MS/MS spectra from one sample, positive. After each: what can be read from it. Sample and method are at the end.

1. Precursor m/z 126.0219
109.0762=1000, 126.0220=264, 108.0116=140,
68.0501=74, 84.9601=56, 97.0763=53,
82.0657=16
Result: Tentative composition C2H8NO3S+. This scan alone may not settle the call. Some main peaks are unassigned, so the spectrum may be mixed. tR 0.2 min.

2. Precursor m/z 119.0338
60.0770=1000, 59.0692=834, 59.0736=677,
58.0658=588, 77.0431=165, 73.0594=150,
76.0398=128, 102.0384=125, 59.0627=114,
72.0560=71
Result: Ion formula C4H7O4+; adduct and structure open. This scan alone may not settle the call. tR 0.2 min.

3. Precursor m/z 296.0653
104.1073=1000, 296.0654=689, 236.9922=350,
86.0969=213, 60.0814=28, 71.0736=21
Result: [M+K]+ of C8H20NO6P, probably Glycero-3-phosphocholine, C[N+](C)(C)CCOP(=O)([O-])OCC(O)CO. tR 0.2 min.
Peak assignments: 296.0654 C8H20KNO6P+ precursor; 236.9922 C5H11KO6P+ (C3H9N lost); 104.1073 C5H14NO+ choline; 86.0969 C5H12N+
Structure candidates for C8H20NO6P [M+K]+, most likely first: 87% Glycero-3-phosphocholine, C[N+](C)(C)CCOP(=O)([O-])OCC(O)CO; 13% something else

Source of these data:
Source: Golden Syrian hamster
Acquired on: Q Exactive Plus
Material: spleen
Method: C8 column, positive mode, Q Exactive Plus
Treatment: no antibiotics
Health: infected with Leishmania donovani
Data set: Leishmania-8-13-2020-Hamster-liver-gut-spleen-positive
